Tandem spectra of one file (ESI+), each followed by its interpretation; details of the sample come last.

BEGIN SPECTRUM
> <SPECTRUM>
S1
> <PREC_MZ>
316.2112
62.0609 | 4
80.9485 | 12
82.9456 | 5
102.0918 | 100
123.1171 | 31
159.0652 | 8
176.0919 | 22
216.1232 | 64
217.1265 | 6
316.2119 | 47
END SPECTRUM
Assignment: Tentatively COC(=O)CCC(=O)OCCN1C(C)(C)CC(O)CC1(C)C (C16H29NO5, [M+H]+). (p = 0.61). Observed at 1.1 min.
Candidates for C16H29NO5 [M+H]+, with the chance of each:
- COC(=O)CCC(=O)OCCN1C(C)(C)CC(O)CC1(C)C 61%
- C=C(CC(=O)OC)OOCCN1C(C)(C)CC(O)CC1(C)C 7%
- COC(=O)CCC(=O)OCCN1C(C)(C)CCC(O)C1(C)C 5%
- other 27%
Peaks:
- m/z 62.0609 C2H8NO+
- m/z 102.0918 C5H12NO+
- m/z 159.0652 C7H11O4+
- m/z 176.0919 C7H14NO4+
- m/z 216.1232 C10H18NO4+
- m/z 316.2119 C16H30NO5+ (precursor)

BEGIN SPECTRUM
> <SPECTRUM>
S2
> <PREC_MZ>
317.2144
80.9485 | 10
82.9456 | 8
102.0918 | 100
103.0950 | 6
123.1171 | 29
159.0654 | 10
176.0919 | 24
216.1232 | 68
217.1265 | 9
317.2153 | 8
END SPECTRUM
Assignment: Ion formula probably C16H30NO5+. What was isolated is the M+1 isotope of that ion. (p = 0.55). Observed at 1.2 min.

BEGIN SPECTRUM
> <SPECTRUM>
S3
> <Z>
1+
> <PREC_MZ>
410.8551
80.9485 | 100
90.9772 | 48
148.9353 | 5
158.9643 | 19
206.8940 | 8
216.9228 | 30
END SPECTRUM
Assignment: Likely inorganic or metal-containing ion. (p = 0.80). Observed at 1.2 min.

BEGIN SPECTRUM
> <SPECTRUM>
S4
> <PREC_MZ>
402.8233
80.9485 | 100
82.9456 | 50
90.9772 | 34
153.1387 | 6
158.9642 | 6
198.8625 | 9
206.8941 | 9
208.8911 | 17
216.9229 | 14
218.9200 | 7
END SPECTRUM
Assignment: Likely inorganic or metal-containing ion. (p = 0.80). Observed at 1.2 min.

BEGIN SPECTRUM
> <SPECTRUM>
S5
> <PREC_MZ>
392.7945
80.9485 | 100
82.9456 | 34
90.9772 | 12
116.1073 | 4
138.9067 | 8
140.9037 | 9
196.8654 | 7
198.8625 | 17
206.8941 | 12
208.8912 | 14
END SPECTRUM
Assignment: Likely inorganic or metal-containing ion. (p = 0.80). Observed at 1.2 min.

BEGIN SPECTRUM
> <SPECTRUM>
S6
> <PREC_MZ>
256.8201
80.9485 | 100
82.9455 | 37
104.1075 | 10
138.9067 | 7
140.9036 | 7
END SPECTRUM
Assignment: Likely inorganic or metal-containing ion. (p = 0.80). Observed at 1.2 min.

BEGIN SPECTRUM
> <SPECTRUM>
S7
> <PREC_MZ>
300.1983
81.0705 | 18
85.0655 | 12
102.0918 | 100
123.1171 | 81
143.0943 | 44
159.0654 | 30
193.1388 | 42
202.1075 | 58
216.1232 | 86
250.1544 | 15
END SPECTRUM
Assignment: Fragments with one fitting formula: 102.0918 C5H12NO+, 85.0655 C5H9O+, 81.0705 C6H9+. Observed at 1.1 min.

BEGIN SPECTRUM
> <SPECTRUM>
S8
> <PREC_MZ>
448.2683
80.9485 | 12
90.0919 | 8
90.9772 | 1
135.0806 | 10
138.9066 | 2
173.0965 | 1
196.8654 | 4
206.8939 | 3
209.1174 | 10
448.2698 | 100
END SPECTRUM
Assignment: Fragments with one fitting formula: 90.0919 C4H12NO+. Observed at 1.2 min.

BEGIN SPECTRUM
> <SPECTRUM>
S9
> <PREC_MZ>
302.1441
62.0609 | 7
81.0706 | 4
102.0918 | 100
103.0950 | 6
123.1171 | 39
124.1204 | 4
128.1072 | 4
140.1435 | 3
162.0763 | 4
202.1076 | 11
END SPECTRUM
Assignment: Formula candidates: C10H24NO9+ (score 0.49, explains 82%). Fragments with one fitting formula: 102.0918 C5H12NO+, 62.0609 C2H8NO+. Observed at 1.1 min.

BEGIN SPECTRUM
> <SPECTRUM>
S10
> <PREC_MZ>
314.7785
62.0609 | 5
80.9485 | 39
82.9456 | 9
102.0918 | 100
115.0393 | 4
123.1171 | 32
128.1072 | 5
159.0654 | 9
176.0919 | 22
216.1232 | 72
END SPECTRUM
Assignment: Fragments with one fitting formula: 102.0918 C5H12NO+, 62.0609 C2H8NO+. Observed at 1.2 min.

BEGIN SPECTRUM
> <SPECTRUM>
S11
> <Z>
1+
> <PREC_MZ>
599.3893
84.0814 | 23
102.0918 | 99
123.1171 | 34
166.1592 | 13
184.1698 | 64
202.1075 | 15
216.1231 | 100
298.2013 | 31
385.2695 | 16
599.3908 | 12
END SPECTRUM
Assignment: Fragments with one fitting formula: 166.1592 C11H20N+, 102.0918 C5H12NO+, 84.0814 C5H10N+. Often a marker: 84.0814 (lysine or pipecolate immonium); isomers are possible. Observed at 1.1 min.

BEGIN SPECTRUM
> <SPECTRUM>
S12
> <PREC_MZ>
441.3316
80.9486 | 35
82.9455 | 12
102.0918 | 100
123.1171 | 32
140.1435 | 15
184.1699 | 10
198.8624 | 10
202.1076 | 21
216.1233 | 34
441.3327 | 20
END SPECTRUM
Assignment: Fragments with one fitting formula: 140.1435 C9H18N+, 102.0918 C5H12NO+. Observed at 1.1 min.

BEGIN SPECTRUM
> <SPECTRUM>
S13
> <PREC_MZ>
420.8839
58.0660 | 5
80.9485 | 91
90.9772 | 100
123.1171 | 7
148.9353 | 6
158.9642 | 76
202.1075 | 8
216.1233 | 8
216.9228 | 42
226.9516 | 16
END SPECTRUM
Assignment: Likely inorganic or metal-containing ion. (p = 0.80). Observed at 1.2 min.

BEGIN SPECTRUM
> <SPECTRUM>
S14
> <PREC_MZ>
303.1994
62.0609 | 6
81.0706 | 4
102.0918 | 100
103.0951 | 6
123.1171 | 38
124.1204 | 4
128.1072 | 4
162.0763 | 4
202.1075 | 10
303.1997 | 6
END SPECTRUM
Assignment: Ion C15H28NO5+, likely [M+H]+ of C15H27NO5; structure open. What was isolated is the M+1 isotope of that ion. (p = 0.86). Observed at 1.1 min.

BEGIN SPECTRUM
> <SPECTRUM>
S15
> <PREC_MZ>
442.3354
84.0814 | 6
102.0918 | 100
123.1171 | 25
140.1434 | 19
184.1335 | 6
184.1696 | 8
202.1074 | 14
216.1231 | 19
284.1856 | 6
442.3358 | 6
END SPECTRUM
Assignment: Formula candidates: C25H48NO3S+ (score 0.80, explains 57%). If right, neutral C25H47NO3S, [M+H]+. Under C25H48NO3S+: assigned ions: 184.1696 C11H22NO+, 184.1335 C10H18NO2+, 140.1434 C9H18N+, 102.0918 C5H12NO+, 84.0814 C5H10N+. Observed at 1.1 min.

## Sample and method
Sample origin: Mus musculus
Acquired on: Q Exactive Plus
Treatment: imidacloprid
Strain: Neuro-2a
Material: cells
Title: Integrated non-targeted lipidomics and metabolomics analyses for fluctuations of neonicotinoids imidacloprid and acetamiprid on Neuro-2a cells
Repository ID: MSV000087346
